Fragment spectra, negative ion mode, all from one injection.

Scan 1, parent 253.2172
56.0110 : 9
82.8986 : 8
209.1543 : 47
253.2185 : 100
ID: Ion C16H29O2-, likely [M-H]- of C16H30O2; structure open. The spectrum may be mixed. RT = 6.0 min Collision energy 30.

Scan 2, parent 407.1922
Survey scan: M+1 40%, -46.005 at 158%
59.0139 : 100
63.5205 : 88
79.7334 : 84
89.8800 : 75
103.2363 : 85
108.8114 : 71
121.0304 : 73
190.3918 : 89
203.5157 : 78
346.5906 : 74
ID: Best ion formula, uncertain: C18H31O10-. A better scan would help confirm this. Some main peaks are unassigned, so the spectrum may be mixed. RT = 6.0 min Collision energy 30.

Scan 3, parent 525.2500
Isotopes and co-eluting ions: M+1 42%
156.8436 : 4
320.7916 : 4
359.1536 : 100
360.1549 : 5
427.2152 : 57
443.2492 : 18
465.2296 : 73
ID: Formula candidates: C29H35F2N4OS- (score 0.71, explains 89%). The first would be C29H36F2N4OS as [M-H]-. RT = 6.0 min Collision energy 30.

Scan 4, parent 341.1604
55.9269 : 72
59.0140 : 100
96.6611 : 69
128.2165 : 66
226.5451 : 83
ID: Best ion formula, uncertain: C17H25O7-. A better scan would help confirm this. The spectrum may be mixed. RT = 6.0 min Collision energy 30.

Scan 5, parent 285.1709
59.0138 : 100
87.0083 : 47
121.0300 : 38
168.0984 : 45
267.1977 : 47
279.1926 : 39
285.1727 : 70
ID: Fragments: 87.0083 C3H3O3-, 59.0138 C2H3O2-. Best ion formula, uncertain: C15H25O5-. The spectrum may be mixed. RT = 6.0 min Collision energy 30.

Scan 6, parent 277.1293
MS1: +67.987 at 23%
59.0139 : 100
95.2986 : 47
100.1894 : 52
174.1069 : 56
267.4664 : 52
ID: Best ion formula, uncertain: C12H21O7-. A better scan would help confirm this. Some main peaks are unassigned, so the spectrum may be mixed. RT = 6.0 min Collision energy 30.

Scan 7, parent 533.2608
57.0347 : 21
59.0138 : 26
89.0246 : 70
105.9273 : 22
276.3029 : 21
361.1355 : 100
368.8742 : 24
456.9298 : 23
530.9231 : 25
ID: Unknown. The spectrum may be mixed. RT = 6.0 min Collision energy 30.

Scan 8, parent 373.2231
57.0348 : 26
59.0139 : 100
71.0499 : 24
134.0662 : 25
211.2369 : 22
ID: Fragment formulas: 71.0499 C4H7O-, 59.0139 C2H3O2-, 57.0348 C3H5O-. Best ion formula, uncertain: C19H33O7-. The spectrum may be mixed. RT = 6.0 min Collision energy 30.

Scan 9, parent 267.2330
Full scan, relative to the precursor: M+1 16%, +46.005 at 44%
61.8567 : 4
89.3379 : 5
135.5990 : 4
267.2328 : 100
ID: The ion is C17H31O2-. A better scan would help confirm this. RT = 6.0 min Collision energy 30.

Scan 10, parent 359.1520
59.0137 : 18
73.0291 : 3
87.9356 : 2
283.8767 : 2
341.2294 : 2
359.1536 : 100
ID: Best ion formula, uncertain: C17H25O8-. The selected precursor is its M+2 isotope peak. The spectrum may be mixed. RT = 6.0 min Collision energy 30.

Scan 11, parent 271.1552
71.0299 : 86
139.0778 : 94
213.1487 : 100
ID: Best ion formula, uncertain: C14H23O5-. A better scan would help confirm this. The spectrum may be mixed. RT = 6.0 min Collision energy 30.

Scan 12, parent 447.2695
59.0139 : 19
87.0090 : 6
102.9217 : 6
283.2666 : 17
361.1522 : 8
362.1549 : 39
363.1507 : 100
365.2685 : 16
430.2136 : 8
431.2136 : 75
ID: Unknown. The spectrum may be mixed. RT = 6.0 min Collision energy 30.

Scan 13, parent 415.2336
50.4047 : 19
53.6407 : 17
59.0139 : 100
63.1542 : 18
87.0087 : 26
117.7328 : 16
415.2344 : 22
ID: The ion is C21H35O8-. The spectrum may be mixed. RT = 6.0 min Collision energy 30.

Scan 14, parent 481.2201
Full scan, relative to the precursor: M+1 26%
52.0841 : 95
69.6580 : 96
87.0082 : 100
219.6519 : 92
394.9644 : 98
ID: Best ion formula, uncertain: C22H38ClO9-. Another ion of the same compound would help confirm this. Some main peaks are unassigned, so the spectrum may be mixed. RT = 6.0 min Collision energy 30.

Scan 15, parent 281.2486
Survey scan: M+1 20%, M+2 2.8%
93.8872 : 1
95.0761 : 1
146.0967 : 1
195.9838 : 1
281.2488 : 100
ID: The ion is C18H33O2-. May be an in-source fragment. RT = 6.1 min Collision energy 30.

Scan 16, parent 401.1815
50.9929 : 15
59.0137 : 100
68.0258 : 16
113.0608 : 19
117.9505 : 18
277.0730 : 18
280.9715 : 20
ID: The ion is C19H29O9-. A better scan would help confirm this. The spectrum may be mixed. RT = 6.1 min Collision energy 30.

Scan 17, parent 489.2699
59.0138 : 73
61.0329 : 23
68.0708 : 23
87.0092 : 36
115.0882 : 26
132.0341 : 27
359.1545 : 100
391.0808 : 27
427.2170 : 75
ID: Best ion formula, uncertain: C24H41O10-. A better scan would help confirm this. Some main peaks are unassigned, so the spectrum may be mixed. The spectrum may be mixed. RT = 6.1 min Collision energy 30.

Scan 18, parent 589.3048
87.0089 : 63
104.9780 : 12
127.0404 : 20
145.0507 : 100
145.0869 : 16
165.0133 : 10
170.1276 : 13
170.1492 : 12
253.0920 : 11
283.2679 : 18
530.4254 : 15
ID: No annotation. RT = 6.1 min Collision energy 30.

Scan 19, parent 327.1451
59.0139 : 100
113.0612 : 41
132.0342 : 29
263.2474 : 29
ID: Best ion formula, uncertain: C16H23O7-. A better scan would help confirm this. The spectrum may be mixed. RT = 6.1 min Collision energy 30.

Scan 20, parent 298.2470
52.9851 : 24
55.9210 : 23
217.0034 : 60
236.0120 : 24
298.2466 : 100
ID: Best ion formula, uncertain: C18H33O3-. The selected precursor is its M+1 isotope peak. RT = 6.1 min Collision energy 30.

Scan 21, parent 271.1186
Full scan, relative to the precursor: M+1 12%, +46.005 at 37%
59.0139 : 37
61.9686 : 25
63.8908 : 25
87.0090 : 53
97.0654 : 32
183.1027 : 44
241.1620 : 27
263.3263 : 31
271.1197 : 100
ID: Fragments: 183.1027 C10H15O3-, 97.0654 C6H9O-, 87.0090 C3H3O3-, 59.0139 C2H3O2-. Best ion formula, uncertain: C13H19O6-. RT = 6.1 min Collision energy 30.

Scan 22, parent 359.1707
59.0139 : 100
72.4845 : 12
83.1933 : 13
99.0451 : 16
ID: The ion is C17H27O8-. A better scan would help confirm this. The spectrum may be mixed. RT = 6.1 min Collision energy 30.

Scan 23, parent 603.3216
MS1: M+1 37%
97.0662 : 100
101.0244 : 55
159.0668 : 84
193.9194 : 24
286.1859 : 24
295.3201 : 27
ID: Unknown. RT = 6.1 min Collision energy 30.

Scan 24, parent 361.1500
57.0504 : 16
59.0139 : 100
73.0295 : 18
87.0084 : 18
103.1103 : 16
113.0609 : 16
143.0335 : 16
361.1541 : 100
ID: Formula candidates: C16H25O9- (score 0.83, explains 65%). If C16H25O9-: fragment formulas: 87.0084 C3H3O3-, 73.0295 C3H5O2-, 59.0139 C2H3O2-. The spectrum may be mixed. RT = 6.1 min Collision energy 30.

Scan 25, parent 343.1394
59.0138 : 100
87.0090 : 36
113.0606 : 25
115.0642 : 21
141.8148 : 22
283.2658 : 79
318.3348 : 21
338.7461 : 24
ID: Best ion formula, uncertain: C16H23O8-. A better scan would help confirm this. The spectrum may be mixed. RT = 6.1 min Collision energy 30.

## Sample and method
Organism: Caenorhabditis elegans
Mass spectrometer: Thermo Orbitrap ID-X Tribrid
Preparation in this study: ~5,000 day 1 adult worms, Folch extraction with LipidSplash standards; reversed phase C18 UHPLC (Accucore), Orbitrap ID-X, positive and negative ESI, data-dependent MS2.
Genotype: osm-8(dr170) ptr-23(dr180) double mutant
Method: negative mode lipidomics, C18
Time: day 1 adult
Material: whole worms (day 1 adults)
Medium: NGM plates with OP50, 51 mM NaCl
Data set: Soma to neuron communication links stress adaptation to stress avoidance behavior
